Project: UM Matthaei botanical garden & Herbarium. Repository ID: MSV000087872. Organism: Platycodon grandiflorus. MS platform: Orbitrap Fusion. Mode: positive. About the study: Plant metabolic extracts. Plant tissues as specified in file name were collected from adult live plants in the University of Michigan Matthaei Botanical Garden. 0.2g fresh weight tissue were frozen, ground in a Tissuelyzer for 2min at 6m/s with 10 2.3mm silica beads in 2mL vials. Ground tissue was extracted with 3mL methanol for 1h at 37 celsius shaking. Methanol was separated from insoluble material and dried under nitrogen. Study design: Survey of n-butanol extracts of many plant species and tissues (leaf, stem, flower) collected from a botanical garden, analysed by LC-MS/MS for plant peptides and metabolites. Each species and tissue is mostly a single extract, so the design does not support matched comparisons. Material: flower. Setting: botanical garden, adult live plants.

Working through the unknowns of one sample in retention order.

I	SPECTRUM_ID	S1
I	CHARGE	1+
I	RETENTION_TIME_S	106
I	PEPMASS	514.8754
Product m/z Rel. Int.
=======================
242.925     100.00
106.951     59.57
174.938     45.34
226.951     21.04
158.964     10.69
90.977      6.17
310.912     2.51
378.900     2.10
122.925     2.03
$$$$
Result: Likely inorganic or metal-containing ion. Confidence 0.80.

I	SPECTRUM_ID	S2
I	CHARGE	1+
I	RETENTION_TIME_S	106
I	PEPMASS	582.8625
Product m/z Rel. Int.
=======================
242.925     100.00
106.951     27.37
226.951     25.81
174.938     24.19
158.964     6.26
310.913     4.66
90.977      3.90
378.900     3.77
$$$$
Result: Likely inorganic or metal-containing ion. Confidence 0.80.

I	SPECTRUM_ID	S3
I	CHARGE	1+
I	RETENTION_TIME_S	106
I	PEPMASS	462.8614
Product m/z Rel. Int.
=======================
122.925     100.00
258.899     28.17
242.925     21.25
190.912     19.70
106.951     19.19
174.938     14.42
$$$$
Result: Likely inorganic or metal-containing ion. Confidence 0.80.

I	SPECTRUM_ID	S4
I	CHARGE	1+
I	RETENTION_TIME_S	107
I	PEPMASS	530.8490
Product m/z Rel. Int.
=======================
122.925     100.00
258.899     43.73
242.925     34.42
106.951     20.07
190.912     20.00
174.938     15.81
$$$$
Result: Likely inorganic or metal-containing ion. Confidence 0.80.

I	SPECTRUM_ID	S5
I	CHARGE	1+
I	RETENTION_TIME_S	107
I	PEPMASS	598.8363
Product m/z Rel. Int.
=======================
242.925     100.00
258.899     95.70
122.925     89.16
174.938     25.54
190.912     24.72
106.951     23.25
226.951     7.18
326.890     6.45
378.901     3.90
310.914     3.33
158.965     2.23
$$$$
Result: Likely inorganic or metal-containing ion. Confidence 0.80.

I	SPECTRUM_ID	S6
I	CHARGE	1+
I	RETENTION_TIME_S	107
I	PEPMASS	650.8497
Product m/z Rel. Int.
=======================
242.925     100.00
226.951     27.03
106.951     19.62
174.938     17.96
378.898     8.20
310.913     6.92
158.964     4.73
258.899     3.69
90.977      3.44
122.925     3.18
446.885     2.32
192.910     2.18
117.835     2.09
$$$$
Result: Likely inorganic or metal-containing ion. Confidence 0.80.

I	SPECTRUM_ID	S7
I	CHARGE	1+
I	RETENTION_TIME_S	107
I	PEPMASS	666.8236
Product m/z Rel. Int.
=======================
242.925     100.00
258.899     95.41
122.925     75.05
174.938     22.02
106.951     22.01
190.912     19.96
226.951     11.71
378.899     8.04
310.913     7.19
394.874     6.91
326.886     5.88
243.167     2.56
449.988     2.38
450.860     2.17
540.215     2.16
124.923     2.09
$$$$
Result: Likely inorganic or metal-containing ion. Confidence 0.80.

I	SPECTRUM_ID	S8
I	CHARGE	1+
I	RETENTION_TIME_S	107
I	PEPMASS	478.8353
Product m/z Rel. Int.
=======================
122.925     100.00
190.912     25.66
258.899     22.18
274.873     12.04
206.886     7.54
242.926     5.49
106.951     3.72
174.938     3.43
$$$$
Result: Likely inorganic or metal-containing ion. Confidence 0.80.

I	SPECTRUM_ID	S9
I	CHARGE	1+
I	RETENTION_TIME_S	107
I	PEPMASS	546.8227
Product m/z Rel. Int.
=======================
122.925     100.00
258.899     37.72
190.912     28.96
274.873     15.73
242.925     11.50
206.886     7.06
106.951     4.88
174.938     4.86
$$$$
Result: Likely inorganic or metal-containing ion. Confidence 0.80.

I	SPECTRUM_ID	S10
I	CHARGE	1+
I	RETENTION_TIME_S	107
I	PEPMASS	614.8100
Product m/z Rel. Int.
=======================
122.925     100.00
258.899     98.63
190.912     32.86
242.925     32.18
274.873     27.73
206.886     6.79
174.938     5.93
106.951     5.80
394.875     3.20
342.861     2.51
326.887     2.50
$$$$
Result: Likely inorganic or metal-containing ion. Confidence 0.80.

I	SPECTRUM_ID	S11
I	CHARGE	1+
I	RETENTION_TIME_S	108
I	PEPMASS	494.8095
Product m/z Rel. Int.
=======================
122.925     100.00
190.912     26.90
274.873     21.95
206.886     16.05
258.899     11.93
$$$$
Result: Likely inorganic or metal-containing ion. Confidence 0.80.

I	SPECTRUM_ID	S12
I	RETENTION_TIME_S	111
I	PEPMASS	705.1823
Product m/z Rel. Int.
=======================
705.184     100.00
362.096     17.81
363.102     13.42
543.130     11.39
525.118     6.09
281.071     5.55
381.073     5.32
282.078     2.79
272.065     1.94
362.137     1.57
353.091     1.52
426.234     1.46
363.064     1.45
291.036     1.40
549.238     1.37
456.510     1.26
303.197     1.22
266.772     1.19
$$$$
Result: Likely formula C27H38O20 ([M+Na]+, ion C27H38NaO20+). This scan alone may not settle the call. Confidence 0.84.
Peaks: 272.065 = C13H13NaO5+•; 353.091 = C9H21O14+; 362.096 = C16H19NaO8+•; 363.102 = C25H15O3+; 543.130 = C21H28NaO15+; 705.184 = C27H38NaO20+ (precursor)

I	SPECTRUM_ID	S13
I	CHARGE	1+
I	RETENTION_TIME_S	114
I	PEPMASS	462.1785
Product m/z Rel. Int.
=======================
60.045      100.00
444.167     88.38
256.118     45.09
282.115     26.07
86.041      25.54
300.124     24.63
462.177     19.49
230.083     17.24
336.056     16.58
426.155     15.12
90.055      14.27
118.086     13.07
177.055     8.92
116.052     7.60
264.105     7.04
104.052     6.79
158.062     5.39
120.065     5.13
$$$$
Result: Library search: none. No confident formula. Precursor loses H2O to 444.167, C6H12O6 to 282.115. Fragments with one fitting formula: 120.065 C4H10NO3+, 118.086 C5H12NO2+, 90.055 C3H8NO2+, 60.045 C2H6NO+.

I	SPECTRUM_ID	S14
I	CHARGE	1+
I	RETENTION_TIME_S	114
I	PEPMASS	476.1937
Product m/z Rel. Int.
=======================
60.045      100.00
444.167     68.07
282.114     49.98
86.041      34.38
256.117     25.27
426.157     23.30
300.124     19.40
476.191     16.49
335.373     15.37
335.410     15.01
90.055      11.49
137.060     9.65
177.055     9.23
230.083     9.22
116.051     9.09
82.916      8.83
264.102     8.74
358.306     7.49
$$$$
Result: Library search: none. No confident formula. Precursor loses CH4O to 444.167. Fragments with one fitting formula: 90.055 C3H8NO2+, 60.045 C2H6NO+.

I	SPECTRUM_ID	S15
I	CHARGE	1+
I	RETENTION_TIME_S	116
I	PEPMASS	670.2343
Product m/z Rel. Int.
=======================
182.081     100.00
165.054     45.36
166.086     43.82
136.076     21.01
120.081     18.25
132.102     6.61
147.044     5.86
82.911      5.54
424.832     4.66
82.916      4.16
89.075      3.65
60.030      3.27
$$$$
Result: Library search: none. Formula candidates: C30H40NO16+ (78% of fragment height). Assuming C30H40NO16+: assigned ions: 182.081 C9H12NO3+, 166.086 C9H12NO2+, 165.054 C9H9O3+, 147.044 C9H7O2+.

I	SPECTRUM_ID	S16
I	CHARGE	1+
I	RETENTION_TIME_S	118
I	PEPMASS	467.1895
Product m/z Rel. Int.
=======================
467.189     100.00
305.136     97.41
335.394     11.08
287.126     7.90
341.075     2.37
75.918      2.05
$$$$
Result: Ion formula probably C21H32NaO10+. Confidence 0.74.
Peaks: 287.126 = C15H20NaO4+; 305.136 = C15H22NaO5+; 467.189 = C21H32NaO10+ (precursor)

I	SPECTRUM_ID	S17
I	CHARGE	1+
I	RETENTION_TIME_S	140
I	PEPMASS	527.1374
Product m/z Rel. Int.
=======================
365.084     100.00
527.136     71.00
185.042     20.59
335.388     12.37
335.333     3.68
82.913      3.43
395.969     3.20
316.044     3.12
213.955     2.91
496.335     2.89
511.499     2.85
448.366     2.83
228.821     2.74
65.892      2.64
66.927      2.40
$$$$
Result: Composition C21H28NaO14+; not identified further. This scan alone may not settle the call. Confidence 0.97.
Peaks: 185.042 = C6H10NaO5+; 365.084 = C15H18NaO9+; 527.136 = C21H28NaO14+ (precursor)

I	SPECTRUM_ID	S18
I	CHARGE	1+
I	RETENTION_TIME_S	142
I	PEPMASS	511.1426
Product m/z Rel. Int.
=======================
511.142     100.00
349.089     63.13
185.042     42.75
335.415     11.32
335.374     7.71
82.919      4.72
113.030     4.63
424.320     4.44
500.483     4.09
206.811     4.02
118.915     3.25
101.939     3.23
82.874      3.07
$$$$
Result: Composition C21H28NaO13+; not identified further. This scan alone may not settle the call. Confidence 0.95.
Peaks: 185.042 = C6H10NaO5+; 349.089 = C15H18NaO8+; 511.142 = C21H28NaO13+ (precursor)

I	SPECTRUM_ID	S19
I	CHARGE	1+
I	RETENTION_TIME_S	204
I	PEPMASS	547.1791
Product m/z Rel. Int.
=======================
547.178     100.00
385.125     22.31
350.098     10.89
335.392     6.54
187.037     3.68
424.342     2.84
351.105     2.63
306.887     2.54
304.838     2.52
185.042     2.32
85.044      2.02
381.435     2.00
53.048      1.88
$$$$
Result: [M+Na]+ of C25H32O12; a weak lead is COc1cc(C(O)C(CO)Oc2ccc(C=CCO)cc2OC2OC(CO)C(O)C(O)C2O)ccc1O or something close to it. Confidence 0.50.
Chance of each structure for C25H32O12 [M+Na]+: COc1cc(C(O)C(CO)Oc2ccc(C=CCO)cc2OC2OC(CO)C(O)C(O)C2O)ccc1O, p=15%; COc1cc(C(O)C(O)COc2ccc(C=COC3OC(CO)C(O)C(O)C3O)cc2OC)ccc1O, p=9%; something else, p=76%
Peaks: 185.042 = C6H10NaO5+; 187.037 = C9H8NaO3+; 351.105 = C15H20NaO8+; 385.125 = C19H22NaO7+; 547.178 = C25H32NaO12+ (precursor)

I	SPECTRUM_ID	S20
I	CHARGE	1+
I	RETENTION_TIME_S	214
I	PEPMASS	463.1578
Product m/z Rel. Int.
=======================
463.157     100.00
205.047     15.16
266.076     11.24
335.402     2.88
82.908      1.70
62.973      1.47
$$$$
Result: Ion formula probably C21H28NaO10+. Confidence 0.87.
Peaks: 205.047 = C9H10NaO4+; 266.076 = C11H15NaO6+•; 463.157 = C21H28NaO10+ (precursor)

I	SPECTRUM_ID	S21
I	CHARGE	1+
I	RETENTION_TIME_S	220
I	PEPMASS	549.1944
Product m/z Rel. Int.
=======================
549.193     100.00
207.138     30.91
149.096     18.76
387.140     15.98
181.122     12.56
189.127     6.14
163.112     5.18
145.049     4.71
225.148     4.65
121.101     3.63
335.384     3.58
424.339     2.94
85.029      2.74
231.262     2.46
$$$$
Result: Likely formula C25H34O12 ([M+Na]+, ion C25H34NaO12+). Confidence 0.82.
Peaks: 85.029 = C4H5O2+; 121.101 = C9H13+; 145.049 = C6H9O4+; 149.096 = C10H13O+; 163.112 = C11H15O+; 181.122 = C11H17O2+; 189.127 = C13H17O+; 207.138 = C13H19O2+; 225.148 = C13H21O3+; 387.140 = C19H24NaO7+; 549.193 = C25H34NaO12+ (precursor)

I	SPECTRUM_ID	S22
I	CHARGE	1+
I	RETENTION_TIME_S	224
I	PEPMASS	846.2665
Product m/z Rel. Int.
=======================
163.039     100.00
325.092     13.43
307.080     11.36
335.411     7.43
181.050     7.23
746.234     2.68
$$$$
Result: [M+NH4]+ of C36H44O22; a weak lead is O=C(C=Cc1ccc(OC2OC(CO)C(O)C(O)C2O)c(O)c1)OCC1OC(OC(=O)C=Cc2ccc(OC3OC(CO)C(O)C(O)C3O)c(O)c2)C(O)C(O)C1O or something close to it. Confidence 0.51.
Peaks: 163.039 = C9H7O3+; 181.050 = C9H9O4+; 307.080 = C15H15O7+; 325.092 = C15H17O8+

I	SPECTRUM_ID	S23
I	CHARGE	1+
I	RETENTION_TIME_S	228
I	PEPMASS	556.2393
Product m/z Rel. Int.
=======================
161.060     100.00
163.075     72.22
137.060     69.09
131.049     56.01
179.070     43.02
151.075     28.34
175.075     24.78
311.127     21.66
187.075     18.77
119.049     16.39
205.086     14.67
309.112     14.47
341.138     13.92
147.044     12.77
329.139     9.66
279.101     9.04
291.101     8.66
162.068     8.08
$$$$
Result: [M+NH4]+ of C26H34O12; a weak lead is COc1cc(C(OC2OC(CO)C(O)C(O)C2O)C(CO)Oc2ccc(C=CCO)cc2OC)ccc1O or something close to it. Confidence 0.53.
Chance of each structure for C26H34O12 [M+NH4]+: Citrusin A, COc1cc(C=CCO)ccc1OC(CO)C(O)c1ccc(OC2OC(CO)C(O)C(O)C2O)c(OC)c1, p=30%; COc1ccc(C(OC2OC(CO)C(O)C(O)C2O)C(CO)Oc2ccc(C=CCO)cc2OC)cc1O, p=13%; COc1cc(C(OC2OC(CO)C(O)C(O)C2O)C(CO)Oc2ccc(C=CCO)cc2OC)ccc1O, p=11%; COc1cc(C(O)C(CO)Oc2ccc(C=CCOC3OC(CO)C(O)C(O)C3O)cc2OC)ccc1O, p=7%; COc1cc(C(O)C(COC2OC(CO)C(O)C(O)C2O)Oc2ccc(C=CCO)cc2OC)ccc1O, p=7%; something else, p=32%
Peaks: 119.049 = C8H7O+; 131.049 = C9H7O+; 137.060 = C8H9O2+; 147.044 = C9H7O2+; 151.075 = C9H11O2+; 161.060 = C10H9O2+; 163.075 = C10H11O2+; 175.075 = C11H11O2+; 179.070 = C10H11O3+; 187.075 = C12H11O2+; 205.086 = C12H13O3+; 279.101 = C18H15O3+; 291.101 = C19H15O3+; 329.139 = C19H21O5+

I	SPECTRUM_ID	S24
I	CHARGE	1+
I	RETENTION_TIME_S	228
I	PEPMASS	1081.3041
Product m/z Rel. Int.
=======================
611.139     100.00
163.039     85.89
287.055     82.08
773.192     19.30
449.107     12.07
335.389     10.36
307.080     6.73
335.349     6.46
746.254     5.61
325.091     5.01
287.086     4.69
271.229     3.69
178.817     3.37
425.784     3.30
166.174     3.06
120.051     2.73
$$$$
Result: Likely formula C48H56O28 ([M+H]+, ion C48H57O28+). Confidence 0.97.
Chance of each structure for C48H56O28 [M+H]+: CC1OC(OCC2OC(Oc3c(-c4ccc(O)cc4)oc4cc(OC5OC(CO)C(O)C(O)C5OC(=O)C=Cc5ccc(O)c(O)c5)cc(O)c4c3=O)C(O)C(O)C2OC2OC(CO)C(O)C(O)C2O)C(O)C(O)C1O, p=16%; something else, p=84%
Peaks: 163.039 = C9H7O3+; 287.055 = C15H11O6+; 307.080 = C15H15O7+; 325.091 = C15H17O8+; 449.107 = C21H21O11+; 611.139 = C30H27O14+; 773.192 = C36H37O19+

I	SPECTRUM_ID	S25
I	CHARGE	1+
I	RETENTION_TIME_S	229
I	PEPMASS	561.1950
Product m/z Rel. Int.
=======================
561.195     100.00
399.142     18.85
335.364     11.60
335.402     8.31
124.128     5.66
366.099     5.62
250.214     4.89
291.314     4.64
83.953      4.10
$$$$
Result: Composition C26H34NaO12+; not identified further. This scan alone may not settle the call.
